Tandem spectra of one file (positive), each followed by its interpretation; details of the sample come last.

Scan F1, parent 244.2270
- mz 81.071 intens 9 <C6H9+>
- mz 83.086 intens 9 <C6H11+>
- mz 85.102 intens 19 <C6H13+>
- mz 95.086 intens 32 <C7H11+>
- mz 97.102 intens 5 <C7H13+>
- mz 109.102 intens 21 <C8H13+>
- mz 123.117 intens 5 <C9H15+>
- mz 183.175 intens 9 <C12H23O+ (C2H7NO lost)>
- mz 226.217 intens 27 <C14H28NO+ (H2O lost)>
- mz 227.201 intens 100 <C14H27O2+ (NH3 lost)>
- mz 244.227 intens 78 <precursor>
Result: [M+H]+ of C14H29NO2; a weak lead is N-lauroylethanolamine, CCCCCCCCCCCC(=O)NCCO or something close to it. Confidence 0.52. Eluted at 589 s.
Structure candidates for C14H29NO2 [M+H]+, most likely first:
  52% N-lauroylethanolamine, CCCCCCCCCCCC(=O)NCCO
  11% N-(3-hydroxypropyl)undecanamide, CCCCCCCCCCC(=O)NCCCO
  5% 2-aminoethyl dodecanoate, CCCCCCCCCCCC(=O)OCCN
  32% not listed

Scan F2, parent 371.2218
- mz 81.071 intens 9 <C6H9+>
- mz 93.071 intens 9 <C7H9+>
- mz 95.086 intens 14 <C7H11+>
- mz 105.070 intens 12 <C8H9+>
- mz 107.086 intens 13 <C8H11+>
- mz 109.065 intens 9 <C7H9O+>
- mz 109.102 intens 10 <C8H13+>
- mz 119.086 intens 13 <C9H11+>
- mz 121.101 intens 15 <C9H13+>
- mz 133.101 intens 10 <C10H13+>
- mz 145.102 intens 9
- mz 147.117 intens 8 <C11H15+>
- mz 157.102 intens 9
- mz 159.116 intens 11
- mz 169.101 intens 7 <C13H13+>
- mz 171.117 intens 9 <C13H15+>
- mz 173.096 intens 9
- mz 173.133 intens 8 <C13H17+>
- mz 183.118 intens 9 <C14H15+>
- mz 191.107 intens 8 <C12H15O2+>
- mz 197.133 intens 8 <C15H17+>
- mz 201.127 intens 7 <C14H17O+>
- mz 209.133 intens 9 <C16H17+>
- mz 211.113 intens 7 <C15H15O+>
- mz 215.107 intens 8 <C14H15O2+>
- mz 225.127 intens 8 <C16H17O+>
- mz 251.143 intens 7 <C18H19O+>
- mz 268.264 intens 60
- mz 293.154 intens 8 <C20H21O2+ (C3H10O2 lost)>
- mz 297.186 intens 8 <C20H25O2+ (C3H6O2 lost)>
- mz 311.200 intens 7 <C21H27O2+ (C2H4O2 lost)>
- mz 325.180 intens 10 <C21H25O3+ (C2H6O lost)>
- mz 325.217 intens 8 <C22H29O2+ (CH2O2 lost)>
- mz 353.178 intens 15
- mz 353.211 intens 17 <C23H29O3+ (H2O lost)>
- mz 371.223 intens 100 <precursor>
Result: Tentative composition C23H31O4+. Confidence 0.84. Eluted at 588 s.

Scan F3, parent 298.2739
- mz 79.055 intens 6 <C6H7+>
- mz 81.070 intens 12 <C6H9+>
- mz 82.066 intens 4
- mz 83.086 intens 5 <C6H11+>
- mz 85.065 intens 4
- mz 86.061 intens 4
- mz 91.055 intens 6 <C7H7+>
- mz 93.070 intens 10 <C7H9+>
- mz 95.086 intens 19 <C7H11+>
- mz 97.102 intens 5 <C7H13+>
- mz 105.070 intens 5 <C8H9+>
- mz 107.086 intens 6 <C8H11+>
- mz 109.102 intens 9 <C8H13+>
- mz 119.086 intens 5 <C9H11+>
- mz 121.101 intens 9 <C9H13+>
- mz 123.081 intens 3
- mz 123.117 intens 3
- mz 133.101 intens 6 <C10H13+>
- mz 135.117 intens 4 <C10H15+>
- mz 147.117 intens 3
- mz 157.101 intens 4
- mz 175.112 intens 3
- mz 185.132 intens 4
- mz 238.132 intens 3
- mz 245.153 intens 4
- mz 249.149 intens 3
- mz 250.253 intens 7
- mz 252.146 intens 4
- mz 262.253 intens 5 <C18H32N+ (2 H2O lost)>
- mz 263.165 intens 3
- mz 263.200 intens 4
- mz 280.144 intens 5
- mz 280.236 intens 7
- mz 280.263 intens 100 <C18H34NO+ (H2O lost)>
- mz 281.139 intens 4
- mz 281.175 intens 5
Result: Ion C18H36NO2+, likely [M+H]+ of C18H35NO2; structure open. Confidence 0.85. Eluted at 581 s.

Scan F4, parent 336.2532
- mz 95.050 intens 13 <C6H7O+>
- mz 107.086 intens 15 <C8H11+>
- mz 109.102 intens 43 <C8H13+>
- mz 119.086 intens 18 <C9H11+>
- mz 121.101 intens 19 <C9H13+>
- mz 133.101 intens 24 <C10H13+>
- mz 137.060 intens 16 <C8H9O2+>
- mz 147.117 intens 14 <C11H15+>
- mz 157.101 intens 15
- mz 159.117 intens 18 <C12H15+>
- mz 165.054 intens 19 <C9H9O3+>
- mz 171.118 intens 15 <C13H15+>
- mz 173.096 intens 13
- mz 173.132 intens 13
- mz 175.076 intens 14 <C11H11O2+>
- mz 185.132 intens 14
- mz 199.149 intens 15
- mz 213.164 intens 22
- mz 217.122 intens 18
- mz 227.179 intens 15 <C17H23+>
- mz 241.159 intens 17 <C17H21O+ (C3H13NO2 lost)>
- mz 245.081 intens 14
- mz 245.154 intens 15
- mz 255.175 intens 20 <C18H23O+ (C2H11NO2 lost)>
- mz 259.170 intens 32 <C17H23O2+ (C3H11NO lost)>
- mz 273.149 intens 19
- mz 273.185 intens 89 <C18H25O2+ (C2H9NO lost)>
- mz 283.170 intens 34
- mz 283.206 intens 21 <C20H27O+ (2 H2O + NH3 lost)>
- mz 301.180 intens 79
- mz 301.216 intens 58 <C20H29O2+ (H2O + NH3 lost)>
- mz 318.215 intens 14
- mz 319.153 intens 41
- mz 319.190 intens 100
- mz 319.227 intens 48 <C20H31O3+ (NH3 lost)>
- mz 336.256 intens 25 <precursor>
Result: Ion C20H34NO3+, likely [M+NH4]+ of C20H30O3; structure open. Confidence 0.94. Eluted at 583 s.

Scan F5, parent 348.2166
- mz 83.050 intens 13 <C5H7O+>
- mz 93.070 intens 8 <C7H9+>
- mz 95.086 intens 11 <C7H11+>
- mz 97.065 intens 9 <C6H9O+>
- mz 101.060 intens 13 <C5H9O2+>
- mz 107.086 intens 8 <C8H11+>
- mz 111.044 intens 57 <C6H7O2+>
- mz 115.076 intens 22 <C6H11O2+>
- mz 119.086 intens 9 <C9H11+>
- mz 129.055 intens 36 <C6H9O3+>
- mz 133.101 intens 10 <C10H13+>
- mz 135.081 intens 8 <C9H11O+>
- mz 135.117 intens 14 <C10H15+>
- mz 143.070 intens 27 <C7H11O3+>
- mz 147.065 intens 12 <C6H11O4+>
- mz 153.127 intens 20 <C10H17O+>
- mz 157.101 intens 8
- mz 159.002 intens 26
- mz 161.081 intens 28 <C7H13O4+>
- mz 183.117 intens 10 <C14H15+>
- mz 185.154 intens 11 <C11H21O2+>
- mz 191.107 intens 8 <C12H15O2+>
- mz 197.132 intens 11 <C15H17+>
- mz 201.013 intens 29
- mz 219.023 intens 18
- mz 219.174 intens 21
- mz 220.134 intens 8 <C13H18NO2+>
- mz 225.163 intens 9 <C17H21+>
- mz 239.179 intens 11 <C18H23+>
- mz 267.174 intens 41 <C19H23O+ (CH7NO3 lost)>
- mz 271.170 intens 15 <C18H23O2+ (C2H7NO2 lost)>
- mz 281.176 intens 10 <C16H25O4+ (C4H5N lost)>
- mz 285.184 intens 48
- mz 313.178 intens 49
- mz 331.188 intens 53
- mz 348.218 intens 100 <precursor>
Result: Ion C20H30NO4+, likely [M+NH4]+ of C20H26O4; structure open. Confidence 0.71. Eluted at 580 s.

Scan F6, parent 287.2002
- mz 95.086 intens 7 <C7H11+>
- mz 107.086 intens 7 <C8H11+>
- mz 119.086 intens 12 <C9H11+>
- mz 121.102 intens 9 <C9H13+>
- mz 133.101 intens 15 <C10H13+>
- mz 135.081 intens 8 <C9H11O+>
- mz 143.085 intens 7 <C11H11+>
- mz 145.101 intens 8
- mz 149.060 intens 10 <C9H9O2+>
- mz 149.096 intens 9 <C10H13O+>
- mz 157.101 intens 14
- mz 159.117 intens 9 <C12H15+>
- mz 171.117 intens 13 <C13H15+>
- mz 173.097 intens 8
- mz 173.132 intens 12 <C13H17+>
- mz 185.133 intens 13 <C14H17+>
- mz 187.112 intens 7 <C13H15O+>
- mz 199.112 intens 11 <C14H15O+ (C5H12O lost)>
- mz 199.149 intens 10 <C15H19+ (C4H8O2 lost)>
- mz 201.128 intens 9 <C14H17O+ (C5H10O lost)>
- mz 213.128 intens 8 <C15H17O+ (C4H10O lost)>
- mz 213.163 intens 8 <C16H21+ (C3H6O2 lost)>
- mz 219.102 intens 10
- mz 223.148 intens 8 <C17H19+ (C2H8O2 lost)>
- mz 227.143 intens 20 <C16H19O+ (C3H8O lost)>
- mz 227.179 intens 7
- mz 228.204 intens 7
- mz 229.122 intens 8 <C15H17O2+ (C4H10 lost)>
- mz 241.159 intens 16 <C17H21O+ (C2H6O lost)>
- mz 245.153 intens 8
- mz 255.174 intens 14 <C18H23O+ (CH4O lost)>
- mz 257.190 intens 9 <C18H25O+ (CH2O lost)>
- mz 269.121 intens 8
- mz 269.154 intens 20
- mz 269.190 intens 11 <C19H25O+ (H2O lost)>
- mz 287.201 intens 100 <precursor>
Result: The ion is C19H27O2+. Confidence 1.00. Eluted at 589 s.

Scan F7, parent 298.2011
- mz 79.055 intens 4 <C6H7+>
- mz 85.065 intens 4 <C5H9O+>
- mz 93.070 intens 6 <C7H9+>
- mz 95.050 intens 6 <C6H7O+>
- mz 95.086 intens 12 <C7H11+>
- mz 107.087 intens 7 <C8H11+>
- mz 109.101 intens 8 <C8H13+>
- mz 119.086 intens 9 <C9H11+>
- mz 121.101 intens 6 <C9H13+>
- mz 123.081 intens 4 <C8H11O+>
- mz 125.096 intens 6 <C8H13O+>
- mz 133.101 intens 6 <C10H13+>
- mz 135.117 intens 5 <C10H15+>
- mz 137.096 intens 100 <C9H13O+>
- mz 141.055 intens 7 <C7H9O3+>
- mz 147.117 intens 6 <C11H15+>
- mz 149.095 intens 4
- mz 157.102 intens 6
- mz 159.117 intens 4 <C12H15+>
- mz 175.076 intens 10
- mz 175.148 intens 5 <C13H19+>
- mz 179.107 intens 31 <C11H15O2+>
- mz 193.087 intens 5
- mz 197.117 intens 10 <C11H17O3+>
- mz 210.137 intens 4
- mz 217.123 intens 5 <C14H17O2+ (C2H11NO2 lost)>
- mz 238.131 intens 8
- mz 239.236 intens 20
- mz 245.155 intens 5 <C16H21O2+ (2 H2O + NH3 lost)>
- mz 252.146 intens 6
- mz 253.123 intens 14
- mz 262.189 intens 6
- mz 263.164 intens 10 <C16H23O3+ (H2O + NH3 lost)>
- mz 280.177 intens 9
- mz 280.265 intens 7
- mz 281.177 intens 8
Result: Ion C16H28NO4+, likely [M+NH4]+ of C16H24O4; structure open. Confidence 0.87. Eluted at 587 s.

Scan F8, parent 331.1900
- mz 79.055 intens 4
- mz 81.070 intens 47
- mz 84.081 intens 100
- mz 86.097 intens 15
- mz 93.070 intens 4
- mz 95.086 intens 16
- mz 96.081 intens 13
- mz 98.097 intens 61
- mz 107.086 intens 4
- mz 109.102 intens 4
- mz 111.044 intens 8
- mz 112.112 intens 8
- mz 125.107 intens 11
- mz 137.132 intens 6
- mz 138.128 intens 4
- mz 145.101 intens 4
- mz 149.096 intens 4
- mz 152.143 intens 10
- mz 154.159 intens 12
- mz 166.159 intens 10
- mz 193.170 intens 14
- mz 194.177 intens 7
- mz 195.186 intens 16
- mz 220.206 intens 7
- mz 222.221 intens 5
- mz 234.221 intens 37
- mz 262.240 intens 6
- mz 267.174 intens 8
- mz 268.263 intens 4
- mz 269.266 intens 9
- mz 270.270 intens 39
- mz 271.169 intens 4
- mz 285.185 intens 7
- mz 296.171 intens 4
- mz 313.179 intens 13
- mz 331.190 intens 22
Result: Small ions: 166.159 C11H20N+, 154.159 C10H20N+, 152.143 C10H18N+, 137.132 C10H17+, 125.107 C7H13N2+, 112.112 C7H14N+, 111.044 C6H7O2+, 98.097 C6H12N+, 96.081 C6H10N+, 95.086 C7H11+, 86.097 C5H12N+, 84.081 C5H10N+, 81.070 C6H9+. Eluted at 580 s.

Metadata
Source given for the study: environmental samples
MS platform: Q Exactive
Preparation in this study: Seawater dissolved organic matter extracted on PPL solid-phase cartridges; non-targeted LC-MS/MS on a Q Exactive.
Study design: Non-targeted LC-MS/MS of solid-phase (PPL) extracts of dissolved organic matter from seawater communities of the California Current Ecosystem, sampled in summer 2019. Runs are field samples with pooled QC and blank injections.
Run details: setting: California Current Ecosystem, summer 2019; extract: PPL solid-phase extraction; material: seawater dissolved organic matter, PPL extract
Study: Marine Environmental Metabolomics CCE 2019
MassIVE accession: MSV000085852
